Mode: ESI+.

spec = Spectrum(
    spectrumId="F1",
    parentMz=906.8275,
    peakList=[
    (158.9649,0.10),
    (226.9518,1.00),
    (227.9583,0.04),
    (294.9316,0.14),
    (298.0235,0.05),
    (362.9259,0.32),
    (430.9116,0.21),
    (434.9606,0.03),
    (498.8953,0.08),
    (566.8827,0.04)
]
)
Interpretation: Reads as salt cluster ion (C13H13O26Na14+). Confidence 0.90. RT 11.9 min.

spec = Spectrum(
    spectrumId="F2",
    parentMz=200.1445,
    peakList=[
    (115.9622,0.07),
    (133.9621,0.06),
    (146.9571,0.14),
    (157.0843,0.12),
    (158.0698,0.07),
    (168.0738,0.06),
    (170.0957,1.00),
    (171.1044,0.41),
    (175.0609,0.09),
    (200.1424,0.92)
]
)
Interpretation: Ion C14H18N+, likely [M+H]+ of C14H17N; structure open. A better scan would help confirm this. Confidence 0.91. RT 12.9 min.
Assigned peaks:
- m/z 200.1424 C14H18N+ precursor
- m/z 170.0957 C12H12N+

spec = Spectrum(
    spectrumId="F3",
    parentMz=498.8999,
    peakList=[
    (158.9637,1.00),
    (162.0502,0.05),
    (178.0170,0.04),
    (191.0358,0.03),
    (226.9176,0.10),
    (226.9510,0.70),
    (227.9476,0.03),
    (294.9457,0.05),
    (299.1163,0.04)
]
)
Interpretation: Reads as inorganic or metal-containing ion. Confidence 0.80. RT 11.9 min.

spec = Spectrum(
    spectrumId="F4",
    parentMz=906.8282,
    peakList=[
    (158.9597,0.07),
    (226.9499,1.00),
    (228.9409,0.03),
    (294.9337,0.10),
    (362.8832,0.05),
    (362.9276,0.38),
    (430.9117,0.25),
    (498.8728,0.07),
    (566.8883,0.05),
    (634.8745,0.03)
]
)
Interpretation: Reads as salt cluster ion (C13H13O26Na14+). Confidence 0.90. RT 11.4 min.

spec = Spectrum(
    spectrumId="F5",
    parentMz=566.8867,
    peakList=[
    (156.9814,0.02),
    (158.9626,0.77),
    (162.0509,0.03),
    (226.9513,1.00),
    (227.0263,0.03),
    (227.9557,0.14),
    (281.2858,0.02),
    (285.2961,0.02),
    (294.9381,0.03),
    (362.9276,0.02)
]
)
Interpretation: Reads as inorganic or metal-containing ion. Confidence 0.80. RT 11.1 min.

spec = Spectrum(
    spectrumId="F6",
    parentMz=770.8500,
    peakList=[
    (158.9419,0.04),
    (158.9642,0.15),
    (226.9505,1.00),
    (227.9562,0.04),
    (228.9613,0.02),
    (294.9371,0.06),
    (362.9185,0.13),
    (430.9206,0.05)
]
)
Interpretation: Reads as salt cluster ion (C11H7O18F6Na10+). Confidence 0.90. RT 11.3 min.

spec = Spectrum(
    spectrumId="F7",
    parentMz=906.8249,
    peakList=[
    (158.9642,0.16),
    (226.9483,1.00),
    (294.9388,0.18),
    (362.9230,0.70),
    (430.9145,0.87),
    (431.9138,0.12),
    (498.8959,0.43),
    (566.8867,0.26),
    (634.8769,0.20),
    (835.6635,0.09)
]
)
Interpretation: Reads as salt cluster ion (C13H13O26Na14+). Confidence 0.90. RT 12.3 min.

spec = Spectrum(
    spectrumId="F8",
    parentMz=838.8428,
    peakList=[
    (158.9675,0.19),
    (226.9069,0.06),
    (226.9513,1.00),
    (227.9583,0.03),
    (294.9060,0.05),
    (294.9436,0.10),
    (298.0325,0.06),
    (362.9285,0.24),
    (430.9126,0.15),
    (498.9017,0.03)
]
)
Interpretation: Reads as salt cluster ion (C12H8O20F6Na11+). Confidence 0.89. RT 11.5 min.

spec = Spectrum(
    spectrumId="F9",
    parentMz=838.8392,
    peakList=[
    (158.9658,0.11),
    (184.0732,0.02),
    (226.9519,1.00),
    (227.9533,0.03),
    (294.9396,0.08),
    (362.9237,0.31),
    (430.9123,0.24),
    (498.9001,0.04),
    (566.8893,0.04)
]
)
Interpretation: Reads as salt cluster ion (C12H8O20F6Na11+). Confidence 0.89. RT 12.2 min.

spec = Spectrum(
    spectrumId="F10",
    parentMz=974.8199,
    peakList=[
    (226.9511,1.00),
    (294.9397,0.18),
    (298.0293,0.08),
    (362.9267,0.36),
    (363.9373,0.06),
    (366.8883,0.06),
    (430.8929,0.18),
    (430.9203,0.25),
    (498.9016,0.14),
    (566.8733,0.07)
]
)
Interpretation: Reads as salt cluster ion (C14H14O28Na15+). Confidence 0.65. RT 11.9 min.

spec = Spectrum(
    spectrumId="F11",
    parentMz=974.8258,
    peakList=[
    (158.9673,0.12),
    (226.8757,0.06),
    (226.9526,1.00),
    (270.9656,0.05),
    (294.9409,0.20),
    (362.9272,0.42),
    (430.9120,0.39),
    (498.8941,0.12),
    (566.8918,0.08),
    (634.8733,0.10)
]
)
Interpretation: Reads as salt cluster ion (C14H14O28Na15+). Confidence 0.65. RT 11.4 min.

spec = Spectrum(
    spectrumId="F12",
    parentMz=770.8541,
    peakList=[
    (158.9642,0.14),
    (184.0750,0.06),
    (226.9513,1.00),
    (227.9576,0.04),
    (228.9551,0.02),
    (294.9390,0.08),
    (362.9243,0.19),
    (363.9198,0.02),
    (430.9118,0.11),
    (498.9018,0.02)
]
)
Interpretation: Reads as salt cluster ion (C11H7O18F6Na10+). A better scan would help confirm this. Confidence 0.87. RT 12.3 min.

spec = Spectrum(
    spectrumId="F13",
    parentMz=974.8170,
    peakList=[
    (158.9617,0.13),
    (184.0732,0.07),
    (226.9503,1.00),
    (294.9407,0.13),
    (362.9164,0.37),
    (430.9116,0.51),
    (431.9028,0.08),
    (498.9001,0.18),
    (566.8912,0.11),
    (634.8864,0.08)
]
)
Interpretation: Ion formula probably C63H108NO6+. A better scan would help confirm this. Much of the strong signal is not assigned to this ion. RT 12.3 min.

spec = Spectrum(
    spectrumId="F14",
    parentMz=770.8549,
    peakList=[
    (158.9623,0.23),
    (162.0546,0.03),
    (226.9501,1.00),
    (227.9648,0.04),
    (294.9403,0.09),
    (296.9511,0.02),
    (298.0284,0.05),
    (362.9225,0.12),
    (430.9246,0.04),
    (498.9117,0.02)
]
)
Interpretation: Reads as salt cluster ion (C11H7O18F6Na10+). Confidence 0.90. RT 11.8 min.

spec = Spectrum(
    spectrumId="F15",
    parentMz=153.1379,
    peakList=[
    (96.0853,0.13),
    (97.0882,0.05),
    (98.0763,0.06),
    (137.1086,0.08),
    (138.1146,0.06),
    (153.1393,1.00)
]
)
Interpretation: The ion is C9H17N2+. Confidence 0.98. RT 11.9 min.
Assigned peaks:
- m/z 153.1393 C9H17N2+ precursor
- m/z 137.1086 C8H13N2+

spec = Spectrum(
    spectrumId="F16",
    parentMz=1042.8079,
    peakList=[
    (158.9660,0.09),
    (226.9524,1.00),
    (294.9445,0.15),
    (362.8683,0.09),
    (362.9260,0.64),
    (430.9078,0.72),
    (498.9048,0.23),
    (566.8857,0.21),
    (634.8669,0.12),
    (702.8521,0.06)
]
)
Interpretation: Reads as salt cluster ion (C15H13O28F3Na15+). Confidence 0.95. RT 12.2 min.

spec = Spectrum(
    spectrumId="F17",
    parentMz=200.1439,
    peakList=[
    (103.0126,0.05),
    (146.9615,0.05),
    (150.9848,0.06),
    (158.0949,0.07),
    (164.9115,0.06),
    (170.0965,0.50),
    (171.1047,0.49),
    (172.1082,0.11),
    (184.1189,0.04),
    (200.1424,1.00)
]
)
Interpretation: Ion formula probably C14H18N+. Confidence 0.59. RT 13.4 min.
Assigned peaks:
- m/z 200.1424 C14H18N+ precursor
- m/z 170.0965 C12H12N+
- m/z 158.0949 C11H12N+

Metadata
Source given for the study: animalia
Acquired on: maXis
Preparation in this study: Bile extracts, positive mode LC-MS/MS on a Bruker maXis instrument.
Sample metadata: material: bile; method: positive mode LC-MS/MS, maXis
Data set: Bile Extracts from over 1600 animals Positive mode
